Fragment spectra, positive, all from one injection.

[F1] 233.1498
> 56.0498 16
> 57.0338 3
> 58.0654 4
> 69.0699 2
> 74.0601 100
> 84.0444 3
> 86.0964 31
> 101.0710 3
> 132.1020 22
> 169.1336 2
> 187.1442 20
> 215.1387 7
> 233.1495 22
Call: C10H21N2O4+; most likely C10H20N2O4 as [M+H]+. No structure assigned. Class: Carboxylic acids and derivatives. Observed at 126 s.
Ranked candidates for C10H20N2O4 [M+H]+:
- Threonylleucine, CC(C)CC(NC(=O)C(N)C(C)O)C(=O)O (0.30)
- Thr-Ile, CCC(C)C(NC(=O)C(N)C(C)O)C(=O)O (0.10)
- not listed (0.60)
Annotated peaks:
- 56.0498: C3H6N+ (loss of C7H15NO4)
- 74.0601: C3H8NO+ (loss of C7H13NO3)
- 86.0964: C5H12N+ (loss of C5H9NO4)
- 132.1020: C6H14NO2+ (loss of C4H7NO2)
- 187.1442: C9H19N2O2+ (loss of CH2O2)
- 215.1387: C10H19N2O3+ (loss of H2O)
- 233.1495: precursor

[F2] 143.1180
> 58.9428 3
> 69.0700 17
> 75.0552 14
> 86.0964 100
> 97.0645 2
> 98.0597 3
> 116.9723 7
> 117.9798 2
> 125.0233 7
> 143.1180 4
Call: C7H15N2O+; most likely C7H14N2O as [M+H]+. No structure assigned. Class: Carboxylic acids and derivatives. Observed at 128 s.
Annotated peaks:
- 69.0700: C5H9+ (loss of C2H6N2O)
- 75.0552: C2H7N2O+ (loss of C5H8)
- 86.0964: C5H12N+ (loss of C2H3NO)
- 143.1180: precursor

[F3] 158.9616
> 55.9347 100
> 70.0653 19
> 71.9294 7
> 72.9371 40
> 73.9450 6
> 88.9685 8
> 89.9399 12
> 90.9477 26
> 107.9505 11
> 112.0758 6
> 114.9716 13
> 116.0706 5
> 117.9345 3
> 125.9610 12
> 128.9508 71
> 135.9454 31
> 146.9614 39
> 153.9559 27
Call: Likely inorganic or metal-containing ion. Observed at 132 s.

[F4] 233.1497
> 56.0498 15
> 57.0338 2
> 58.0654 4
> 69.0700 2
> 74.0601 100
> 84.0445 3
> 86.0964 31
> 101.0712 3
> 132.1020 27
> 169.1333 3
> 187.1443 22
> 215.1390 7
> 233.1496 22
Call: C10H21N2O4+; most likely C10H20N2O4 as [M+H]+. No structure assigned. Class: Carboxylic acids and derivatives. Observed at 130 s.
Ranked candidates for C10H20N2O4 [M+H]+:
- Threonylleucine, CC(C)CC(NC(=O)C(N)C(C)O)C(=O)O (0.30)
- Thr-Ile, CCC(C)C(NC(=O)C(N)C(C)O)C(=O)O (0.10)
- not listed (0.60)
Annotated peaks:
- 56.0498: C3H6N+ (loss of C7H15NO4)
- 74.0601: C3H8NO+ (loss of C7H13NO3)
- 86.0964: C5H12N+ (loss of C5H9NO4)
- 132.1020: C6H14NO2+ (loss of C4H7NO2)
- 187.1443: C9H19N2O2+ (loss of CH2O2)
- 215.1390: C10H19N2O3+ (loss of H2O)
- 233.1496: precursor

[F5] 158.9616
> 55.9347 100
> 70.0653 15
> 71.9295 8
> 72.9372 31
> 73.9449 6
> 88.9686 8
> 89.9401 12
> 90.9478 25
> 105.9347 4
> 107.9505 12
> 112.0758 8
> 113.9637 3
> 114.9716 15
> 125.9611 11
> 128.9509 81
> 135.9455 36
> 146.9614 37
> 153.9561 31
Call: Likely inorganic or metal-containing ion. Observed at 125 s.

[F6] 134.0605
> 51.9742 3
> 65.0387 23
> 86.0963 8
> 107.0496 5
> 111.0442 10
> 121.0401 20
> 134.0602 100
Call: Ion formula C8H8NO+; adduct and structure open. A better scan would help confirm this. Observed at 128 s.

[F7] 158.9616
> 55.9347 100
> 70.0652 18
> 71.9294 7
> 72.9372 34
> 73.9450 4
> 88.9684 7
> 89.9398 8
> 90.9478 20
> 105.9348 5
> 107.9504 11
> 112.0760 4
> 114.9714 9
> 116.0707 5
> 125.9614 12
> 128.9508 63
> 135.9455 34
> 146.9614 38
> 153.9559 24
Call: Likely inorganic or metal-containing ion. Observed at 129 s.

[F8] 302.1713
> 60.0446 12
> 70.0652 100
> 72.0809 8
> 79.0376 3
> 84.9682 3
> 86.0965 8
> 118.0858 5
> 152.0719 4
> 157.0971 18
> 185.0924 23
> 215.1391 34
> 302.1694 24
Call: [M+H]+ of C13H23N3O5; probably Ser-Pro-Val, CC(C)C(NC(=O)C1CCCN1C(=O)C(N)CO)C(=O)O or a near isomer. Class: Carboxylic acids and derivatives. Observed at 125 s.
Ranked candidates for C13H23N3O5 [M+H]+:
- Ser-Pro-Val, CC(C)C(NC(=O)C1CCCN1C(=O)C(N)CO)C(=O)O (0.73)
- not listed (0.27)
Annotated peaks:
- 60.0446: C2H6NO+
- 70.0652: C4H8N+
- 72.0809: C4H10N+
- 86.0965: C5H12N+
- 118.0858: C5H12NO2+ (loss of C8H12N2O3)
- 157.0971: C7H13N2O2+ (loss of C6H11NO3)
- 185.0924: C8H13N2O3+ (loss of C5H11NO2)
- 215.1391: C10H19N2O3+ (loss of C3H5NO2)
- 302.1694: precursor

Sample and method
Source: Homo sapiens
Mass spectrometer: Q Exactive
Clinical group: cystic fibrosis
Treatment: after Trikafta
Project: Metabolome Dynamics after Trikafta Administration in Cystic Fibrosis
